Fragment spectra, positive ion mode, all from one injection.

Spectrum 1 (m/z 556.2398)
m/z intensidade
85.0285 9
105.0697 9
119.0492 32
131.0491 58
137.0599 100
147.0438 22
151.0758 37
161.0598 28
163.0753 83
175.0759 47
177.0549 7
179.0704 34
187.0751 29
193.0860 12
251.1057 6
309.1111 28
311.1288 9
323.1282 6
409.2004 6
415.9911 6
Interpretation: [M+NH4]+ of C26H34O12; a weak lead is COc1cc(C(OC2OC(CO)C(O)C(O)C2O)C(CO)Oc2ccc(C=CCO)cc2OC)ccc1O or something close to it. Confidence 0.53. RT 135 s.
Chance of each structure for C26H34O12 [M+NH4]+: Citrusin A, COc1cc(C=CCO)ccc1OC(CO)C(O)c1ccc(OC2OC(CO)C(O)C(O)C2O)c(OC)c1 0.30; COc1ccc(C(OC2OC(CO)C(O)C(O)C2O)C(CO)Oc2ccc(C=CCO)cc2OC)cc1O 0.13; COc1cc(C(OC2OC(CO)C(O)C(O)C2O)C(CO)Oc2ccc(C=CCO)cc2OC)ccc1O 0.11; COc1cc(C(O)C(CO)Oc2ccc(C=CCOC3OC(CO)C(O)C(O)C3O)cc2OC)ccc1O 0.07; COc1cc(C(O)C(COC2OC(CO)C(O)C(O)C2O)Oc2ccc(C=CCO)cc2OC)ccc1O 0.07; other 0.32
Assigned peaks: 85.0285 = C4H5O2+; 105.0697 = C8H9+; 119.0492 = C8H7O+; 131.0491 = C9H7O+; 137.0599 = C8H9O2+; 147.0438 = C9H7O2+; 151.0758 = C9H11O2+; 161.0598 = C10H9O2+; 163.0753 = C10H11O2+; 175.0759 = C11H11O2+; 177.0549 = C10H9O3+; 179.0704 = C10H11O3+; 187.0751 = C12H11O2+; 193.0860 = C11H13O3+; 251.1057 = C17H15O2+; 409.2004 = C25H29O5+

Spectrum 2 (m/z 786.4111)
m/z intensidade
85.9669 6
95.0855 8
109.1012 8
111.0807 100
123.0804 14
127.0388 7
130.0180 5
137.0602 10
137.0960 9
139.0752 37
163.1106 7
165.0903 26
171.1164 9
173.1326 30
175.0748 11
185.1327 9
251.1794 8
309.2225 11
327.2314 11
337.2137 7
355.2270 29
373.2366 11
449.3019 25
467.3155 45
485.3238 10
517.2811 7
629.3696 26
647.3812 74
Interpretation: Fragments with one fitting formula: 173.1326 C13H17+, 171.1164 C13H15+, 137.0602 C8H9O2+, 111.0807 C7H11O+, 109.1012 C8H13+, 95.0855 C7H11+. RT 143 s.

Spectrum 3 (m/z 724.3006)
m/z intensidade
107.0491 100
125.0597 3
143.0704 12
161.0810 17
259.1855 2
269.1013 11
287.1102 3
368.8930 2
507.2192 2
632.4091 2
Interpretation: Fragments with one fitting formula: 143.0704 C7H11O3+, 107.0491 C7H7O+. RT 149 s.

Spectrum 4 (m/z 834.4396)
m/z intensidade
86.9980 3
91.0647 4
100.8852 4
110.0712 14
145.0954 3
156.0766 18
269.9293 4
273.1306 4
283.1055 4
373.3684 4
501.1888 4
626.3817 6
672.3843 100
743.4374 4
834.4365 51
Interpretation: Losses from the precursor: C6H10O5 to 672.3843. Fragments with one fitting formula: 156.0766 C6H10N3O2+, 110.0712 C5H8N3+. RT 150 s.

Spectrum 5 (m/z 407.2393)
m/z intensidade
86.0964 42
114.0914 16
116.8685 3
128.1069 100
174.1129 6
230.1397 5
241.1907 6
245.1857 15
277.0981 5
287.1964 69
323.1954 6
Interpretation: Ranked ion formulas (unconfirmed): C18H35N2O8+ (score 0.57, explains 91%). Under C18H35N2O8+: assigned ions: 323.1954 C17H27N2O4+, 287.1964 C14H27N2O4+, 245.1857 C12H25N2O3+, 241.1907 C13H25N2O2+, 230.1397 C11H20NO4+, 174.1129 C8H16NO3+, 128.1069 C7H14NO+, 114.0914 C6H12NO+, 86.0964 C5H12N+. Losses from the precursor: C6H10O5 to 245.1857. RT 156 s.

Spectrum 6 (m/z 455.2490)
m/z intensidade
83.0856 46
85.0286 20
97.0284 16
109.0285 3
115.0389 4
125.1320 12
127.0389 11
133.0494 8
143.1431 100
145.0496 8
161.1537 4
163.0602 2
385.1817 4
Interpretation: Likely formula C20H38O11 ([M+H]+, ion C20H39O11+). Likely class: Fatty Acyls. Confidence 0.88. RT 157 s.
Assigned peaks: 83.0856 = C6H11+; 85.0286 = C4H5O2+; 97.0284 = C5H5O2+; 125.1320 = C9H17+; 127.0389 = C6H7O3+; 133.0494 = C5H9O4+; 143.1431 = C9H19O+; 145.0496 = C6H9O4+; 161.1537 = C9H21O2+

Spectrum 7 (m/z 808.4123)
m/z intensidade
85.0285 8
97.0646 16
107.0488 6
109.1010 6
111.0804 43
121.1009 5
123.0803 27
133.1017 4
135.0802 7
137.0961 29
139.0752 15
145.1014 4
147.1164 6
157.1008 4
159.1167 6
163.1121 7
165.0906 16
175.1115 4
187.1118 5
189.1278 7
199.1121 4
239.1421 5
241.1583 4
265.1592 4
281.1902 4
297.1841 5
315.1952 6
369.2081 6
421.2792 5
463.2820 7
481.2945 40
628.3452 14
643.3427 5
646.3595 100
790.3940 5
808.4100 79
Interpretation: Losses from the precursor: C6H10O5 to 646.3595. Fragments with one fitting formula: 163.1121 C11H15O+, 159.1167 C12H15+, 147.1164 C11H15+, 137.0961 C9H13O+, 111.0804 C7H11O+, 109.1010 C8H13+, 85.0285 C4H5O2+. RT 172 s.

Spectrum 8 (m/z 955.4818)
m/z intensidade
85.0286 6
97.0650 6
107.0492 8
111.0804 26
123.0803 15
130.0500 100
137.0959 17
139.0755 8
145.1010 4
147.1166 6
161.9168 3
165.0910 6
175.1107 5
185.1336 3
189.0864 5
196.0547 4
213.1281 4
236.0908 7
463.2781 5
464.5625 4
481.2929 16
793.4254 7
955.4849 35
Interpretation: Fragments with one fitting formula: 147.1166 C11H15+, 130.0500 C5H8NO3+, 111.0804 C7H11O+, 107.0492 C7H7O+, 97.0650 C6H9O+, 85.0286 C4H5O2+. RT 190 s.

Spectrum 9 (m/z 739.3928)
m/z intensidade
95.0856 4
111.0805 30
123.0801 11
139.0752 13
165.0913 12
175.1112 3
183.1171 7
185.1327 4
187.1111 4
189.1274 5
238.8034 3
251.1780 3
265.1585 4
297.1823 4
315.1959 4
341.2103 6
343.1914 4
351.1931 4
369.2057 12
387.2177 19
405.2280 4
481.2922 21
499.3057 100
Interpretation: Likely formula C38H58O14 ([M+H]+, ion C38H59O14+). Likely class: Steroids and steroid derivatives. Confidence 0.76. RT 195 s.
Chance of each structure for C38H58O14 [M+H]+: CC(=O)OC(C)(C)C=CC(=O)C(C)(O)C1C(O)CC2(C)C3C(O)C=C4C(CC(OC5OC(CO)C(O)C(O)C5O)C(O)C4(C)C)C3(C)C(=O)CC12C (in silico) 0.15; other 0.85
Assigned peaks: 95.0856 = C7H11+; 111.0805 = C7H11O+; 123.0801 = C8H11O+; 139.0752 = C8H11O2+; 165.0913 = C10H13O2+; 183.1171 = C14H15+; 187.1111 = C13H15O+; 189.1274 = C13H17O+; 315.1959 = C20H27O3+; 341.2103 = C22H29O3+; 369.2057 = C23H29O4+; 387.2177 = C23H31O5+; 405.2280 = C23H33O6+; 499.3057 = C30H43O6+

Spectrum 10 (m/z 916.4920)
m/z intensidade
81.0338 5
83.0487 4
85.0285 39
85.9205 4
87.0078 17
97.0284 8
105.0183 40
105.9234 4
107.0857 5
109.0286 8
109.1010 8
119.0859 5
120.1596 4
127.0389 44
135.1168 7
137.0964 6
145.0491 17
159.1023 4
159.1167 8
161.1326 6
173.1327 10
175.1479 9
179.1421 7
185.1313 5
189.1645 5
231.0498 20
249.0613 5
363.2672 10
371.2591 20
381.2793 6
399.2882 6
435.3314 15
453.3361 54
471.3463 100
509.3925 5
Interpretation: Likely formula C45H70O18 ([M+NH4]+, ion C45H74NO18+). Confidence 0.70. RT 201 s.
Assigned peaks: 81.0338 = C5H5O+; 85.0285 = C4H5O2+; 87.0078 = C3H3O3+; 97.0284 = C5H5O2+; 105.0183 = C3H5O4+; 107.0857 = C8H11+; 109.0286 = C6H5O2+; 109.1010 = C8H13+; 119.0859 = C9H11+; 127.0389 = C6H7O3+; 135.1168 = C10H15+; 137.0964 = C9H13O+; 145.0491 = C6H9O4+; 159.1023 = C8H15O3+; 159.1167 = C12H15+; 161.1326 = C12H17+; 173.1327 = C13H17+; 175.1479 = C13H19+; 179.1421 = C12H19O+; 189.1645 = C14H21+; 231.0498 = C9H11O7+; 249.0613 = C9H13O8+; 363.2672 = C26H35O+; 371.2591 = C24H35O3+; 381.2793 = C26H37O2+; 399.2882 = C26H39O3+; 435.3314 = C23H47O7+; 453.3361 = C30H45O3+; 471.3463 = C30H47O4+

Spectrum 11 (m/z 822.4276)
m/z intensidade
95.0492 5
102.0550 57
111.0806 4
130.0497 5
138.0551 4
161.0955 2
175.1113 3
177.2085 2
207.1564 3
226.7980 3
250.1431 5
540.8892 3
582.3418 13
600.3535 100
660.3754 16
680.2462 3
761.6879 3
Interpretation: Losses from the precursor: C6H10O5 to 660.3754. Fragments with one fitting formula: 102.0550 C4H8NO2+, 95.0492 C6H7O+. RT 202 s.

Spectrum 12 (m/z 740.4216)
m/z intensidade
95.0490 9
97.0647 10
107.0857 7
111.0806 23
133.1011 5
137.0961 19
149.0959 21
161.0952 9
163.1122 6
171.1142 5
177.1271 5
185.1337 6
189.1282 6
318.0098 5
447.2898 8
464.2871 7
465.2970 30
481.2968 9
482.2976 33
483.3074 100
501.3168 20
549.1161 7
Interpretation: The ion is C38H62NO13+. RT 205 s.

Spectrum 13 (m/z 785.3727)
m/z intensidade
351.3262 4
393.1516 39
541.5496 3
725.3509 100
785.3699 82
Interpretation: Tentative composition C40H58NaO14+. Confidence 0.81. RT 240 s.
Assigned peaks: 393.1516 = C18H26NaO8+; 725.3509 = C38H54NaO12+ (C2H4O2 lost); 785.3699 = precursor

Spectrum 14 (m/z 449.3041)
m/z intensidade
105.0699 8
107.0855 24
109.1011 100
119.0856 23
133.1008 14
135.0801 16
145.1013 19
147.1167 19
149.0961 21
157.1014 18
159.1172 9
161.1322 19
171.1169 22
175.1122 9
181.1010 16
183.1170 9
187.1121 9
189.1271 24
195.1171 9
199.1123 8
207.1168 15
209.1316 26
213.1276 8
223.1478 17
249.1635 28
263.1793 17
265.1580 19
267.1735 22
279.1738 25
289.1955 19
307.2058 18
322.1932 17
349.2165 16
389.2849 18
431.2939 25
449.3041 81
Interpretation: Tentative composition C30H41O3+. This ion alone may not settle the call. Confidence 0.81. RT 250 s.
Assigned peaks: 105.0699 = C8H9+; 107.0855 = C8H11+; 109.1011 = C8H13+; 119.0856 = C9H11+; 133.1008 = C10H13+; 135.0801 = C9H11O+; 145.1013 = C11H13+; 147.1167 = C11H15+; 149.0961 = C10H13O+; 157.1014 = C12H13+; 159.1172 = C12H15+; 161.1322 = C12H17+; 171.1169 = C13H15+; 175.1122 = C12H15O+; 181.1010 = C14H13+; 183.1170 = C14H15+; 187.1121 = C13H15O+; 189.1271 = C13H17O+; 195.1171 = C15H15+; 199.1123 = C14H15O+; 207.1168 = C16H15+; 209.1316 = C16H17+; 213.1276 = C15H17O+; 223.1478 = C17H19+; 249.1635 = C19H21+; 263.1793 = C20H23+; 265.1580 = C19H21O+; 267.1735 = C19H23O+; 279.1738 = C20H23O+; 289.1955 = C22H25+; 307.2058 = C22H27O+; 322.1932 = C22H26O2+•; 349.2165 = C24H29O2+; 389.2849 = C28H37O+ (C2H4O2 lost); 431.2939 = C30H39O2+ (H2O lost); 449.3041 = precursor

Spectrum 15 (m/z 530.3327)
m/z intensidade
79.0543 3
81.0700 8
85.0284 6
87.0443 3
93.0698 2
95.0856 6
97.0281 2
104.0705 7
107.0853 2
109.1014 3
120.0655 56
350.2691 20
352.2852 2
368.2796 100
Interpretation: Tentative composition C27H48NO9+. Confidence 0.76. RT 276 s.
Assigned peaks: 81.0700 = C6H9+; 85.0284 = C4H5O2+; 95.0856 = C7H11+; 104.0705 = C4H10NO2+; 120.0655 = C4H10NO3+; 350.2691 = C21H36NO3+; 368.2796 = C21H38NO4+

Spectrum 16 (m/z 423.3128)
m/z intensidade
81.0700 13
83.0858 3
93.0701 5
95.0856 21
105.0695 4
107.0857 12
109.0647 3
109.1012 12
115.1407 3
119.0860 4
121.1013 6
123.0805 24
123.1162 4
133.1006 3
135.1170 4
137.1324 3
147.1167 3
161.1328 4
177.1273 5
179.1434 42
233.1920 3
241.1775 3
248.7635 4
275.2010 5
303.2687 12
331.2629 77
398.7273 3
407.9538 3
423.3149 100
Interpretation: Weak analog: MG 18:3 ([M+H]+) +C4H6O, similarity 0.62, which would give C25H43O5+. Ranked ion formulas (unconfirmed): C25H43O5+ (score 0.48, explains 97%). Fragments with one fitting formula: 161.1328 C12H17+, 123.0805 C8H11O+, 121.1013 C9H13+, 119.0860 C9H11+, 109.1012 C8H13+, 107.0857 C8H11+, 95.0856 C7H11+, 93.0701 C7H9+, 81.0700 C6H9+. RT 316 s.

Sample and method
Species: Cucumis melo and Bacillus subtilis
Instrument: Q Exactive
Preparation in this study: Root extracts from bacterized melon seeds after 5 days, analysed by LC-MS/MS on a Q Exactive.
Strain: FZB42
Setting: root position: inicio
Material: seed root
Time: 5 days
Dataset: Bacterized roots 3
Repository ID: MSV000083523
